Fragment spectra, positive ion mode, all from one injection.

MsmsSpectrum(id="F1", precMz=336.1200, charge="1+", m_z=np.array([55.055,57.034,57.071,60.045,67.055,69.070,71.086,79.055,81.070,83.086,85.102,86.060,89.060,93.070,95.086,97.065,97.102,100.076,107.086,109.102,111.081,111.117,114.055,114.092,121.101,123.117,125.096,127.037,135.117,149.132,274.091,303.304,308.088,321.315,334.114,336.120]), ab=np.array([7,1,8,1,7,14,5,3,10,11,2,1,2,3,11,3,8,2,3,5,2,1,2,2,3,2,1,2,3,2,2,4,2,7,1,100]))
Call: Tentatively Coumarin 314, CCOC(=O)c1cc2cc3c4c(c2oc1=O)CCCN4CCC3 (C18H19NO4, [M+Na]+). Another ion of the same compound would help confirm this. Observed at 227 s.
Annotated peaks: m/z 55.055 C4H7+ | m/z 57.034 C3H5O+ | m/z 57.071 C4H9+ | m/z 60.045 C2H6NO+ | m/z 67.055 C5H7+ | m/z 69.070 C5H9+ | m/z 71.086 C5H11+ | m/z 79.055 C6H7+ | m/z 81.070 C6H9+ | m/z 83.086 C6H11+ | m/z 85.102 C6H13+ | m/z 86.060 C4H8NO+ | m/z 93.070 C7H9+ | m/z 95.086 C7H11+ | m/z 97.065 C6H9O+ | m/z 97.102 C7H13+ | m/z 100.076 C5H10NO+ | m/z 107.086 C8H11+ | m/z 109.102 C8H13+ | m/z 111.081 C7H11O+ | m/z 111.117 C8H15+ | m/z 114.055 C5H8NO2+ | m/z 114.092 C6H12NO+ | m/z 121.101 C9H13+ | m/z 123.117 C9H15+ | m/z 125.096 C8H13O+ | m/z 127.037 C4H8NaO3+ | m/z 135.117 C10H15+ | m/z 336.120 C18H19NNaO4+ (precursor)

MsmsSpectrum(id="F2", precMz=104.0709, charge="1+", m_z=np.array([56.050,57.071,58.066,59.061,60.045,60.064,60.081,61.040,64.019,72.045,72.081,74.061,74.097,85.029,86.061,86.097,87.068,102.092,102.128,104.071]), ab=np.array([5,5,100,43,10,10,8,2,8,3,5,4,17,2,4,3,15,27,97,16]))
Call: Ion formula probably C4H10NO2+. Observed at 227 s.

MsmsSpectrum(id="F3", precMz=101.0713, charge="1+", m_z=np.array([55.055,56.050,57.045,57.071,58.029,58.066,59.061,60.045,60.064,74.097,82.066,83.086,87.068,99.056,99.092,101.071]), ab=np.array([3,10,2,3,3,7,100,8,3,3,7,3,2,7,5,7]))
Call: Ion C4H9N2O+, likely [M+H]+ of C4H8N2O; structure open. Observed at 227 s.
Annotated peaks: m/z 56.050 C3H6N+ | m/z 58.066 C3H8N+ | m/z 59.061 C2H7N2+ | m/z 60.045 C2H6NO+ | m/z 101.071 C4H9N2O+ (precursor)

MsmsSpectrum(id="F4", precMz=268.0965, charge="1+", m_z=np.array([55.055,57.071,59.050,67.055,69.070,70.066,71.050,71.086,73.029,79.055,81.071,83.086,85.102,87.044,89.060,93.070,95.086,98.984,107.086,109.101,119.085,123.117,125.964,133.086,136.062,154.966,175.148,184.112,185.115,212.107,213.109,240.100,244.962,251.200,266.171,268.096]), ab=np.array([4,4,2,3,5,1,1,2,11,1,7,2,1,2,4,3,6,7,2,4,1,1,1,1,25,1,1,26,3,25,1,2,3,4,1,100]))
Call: Ion formula probably C16H14NO3+. Possibly formed in the source. Observed at 227 s.
Annotated peaks: m/z 55.055 C4H7+ | m/z 59.050 C3H7O+ | m/z 67.055 C5H7+ | m/z 70.066 C4H8N+ | m/z 71.050 C4H7O+ | m/z 73.029 C3H5O2+ | m/z 79.055 C6H7+ | m/z 81.071 C6H9+ | m/z 87.044 C4H7O2+ | m/z 93.070 C7H9+ | m/z 184.112 C13H14N+ | m/z 212.107 C14H14NO+ | m/z 268.096 C16H14NO3+ (precursor)

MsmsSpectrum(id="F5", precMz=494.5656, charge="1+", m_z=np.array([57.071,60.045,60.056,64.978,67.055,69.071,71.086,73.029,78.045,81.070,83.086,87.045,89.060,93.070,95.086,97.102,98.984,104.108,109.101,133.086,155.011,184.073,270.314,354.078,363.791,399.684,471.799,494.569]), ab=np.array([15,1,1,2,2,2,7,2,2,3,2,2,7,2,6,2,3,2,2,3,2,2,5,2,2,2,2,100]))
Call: Ion formula C34H72N+; adduct and structure open. Observed at 228 s.

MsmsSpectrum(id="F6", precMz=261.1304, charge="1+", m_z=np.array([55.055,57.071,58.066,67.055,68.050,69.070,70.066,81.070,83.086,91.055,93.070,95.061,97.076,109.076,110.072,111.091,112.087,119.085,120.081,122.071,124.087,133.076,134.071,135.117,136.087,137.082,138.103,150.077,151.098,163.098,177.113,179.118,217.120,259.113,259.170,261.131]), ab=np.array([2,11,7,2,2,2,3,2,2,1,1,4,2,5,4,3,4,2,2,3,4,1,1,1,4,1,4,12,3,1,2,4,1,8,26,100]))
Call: Fragments with one fitting formula: 163.098 C8H11N4+, 151.098 C7H11N4+, 138.103 C7H12N3+, 137.082 C6H9N4+, 136.087 C7H10N3+, 134.071 C7H8N3+, 133.076 C8H9N2+, 124.087 C6H10N3+, 122.071 C6H8N3+, 119.085 C9H11+, 111.091 C6H11N2+, 109.076 C6H9N2+, 93.070 C7H9+, 91.055 C7H7+, 83.086 C6H11+, 81.070 C6H9+. Formula: undetermined. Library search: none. Observed at 229 s.

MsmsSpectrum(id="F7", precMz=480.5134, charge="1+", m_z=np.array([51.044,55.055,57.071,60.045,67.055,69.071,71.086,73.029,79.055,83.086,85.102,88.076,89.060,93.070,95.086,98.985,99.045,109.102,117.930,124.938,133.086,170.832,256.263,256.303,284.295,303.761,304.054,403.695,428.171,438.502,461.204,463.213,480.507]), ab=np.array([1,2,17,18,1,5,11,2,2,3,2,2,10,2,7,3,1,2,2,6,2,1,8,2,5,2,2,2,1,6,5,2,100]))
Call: Mass differences fit C2H2O to 438.502. Fragments with one fitting formula: 133.086 C6H13O3+, 109.102 C8H13+, 95.086 C7H11+, 93.070 C7H9+, 88.076 C4H10NO+, 85.102 C6H13+, 67.055 C5H7+. Formula: undetermined. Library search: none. Observed at 229 s.

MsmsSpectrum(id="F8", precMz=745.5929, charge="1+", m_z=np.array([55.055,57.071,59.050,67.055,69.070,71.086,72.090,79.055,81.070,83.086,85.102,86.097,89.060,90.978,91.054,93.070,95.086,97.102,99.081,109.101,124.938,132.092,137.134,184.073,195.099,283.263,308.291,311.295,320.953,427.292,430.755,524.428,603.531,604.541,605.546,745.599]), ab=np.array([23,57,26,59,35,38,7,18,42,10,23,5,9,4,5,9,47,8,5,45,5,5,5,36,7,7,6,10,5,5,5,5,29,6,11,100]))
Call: Fragments with one fitting formula: 109.101 C8H13+, 99.081 C6H11O+, 97.102 C7H13+, 95.086 C7H11+, 93.070 C7H9+, 91.054 C7H7+, 89.060 C4H9O2+, 85.102 C6H13+, 83.086 C6H11+, 81.070 C6H9+, 79.055 C6H7+, 69.070 C5H9+. Commonly read as 89.060 (polyethylene glycol unit), though other structures fit. Formula: undetermined. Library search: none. Observed at 229 s.

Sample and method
Sample origin: Mus musculus
Mass spectrometer: Q Exactive
Study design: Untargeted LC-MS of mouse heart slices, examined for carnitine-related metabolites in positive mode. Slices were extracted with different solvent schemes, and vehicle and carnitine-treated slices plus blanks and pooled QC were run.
Run details: run type: standard; method: C8 column, positive mode, Q Exactive
Project: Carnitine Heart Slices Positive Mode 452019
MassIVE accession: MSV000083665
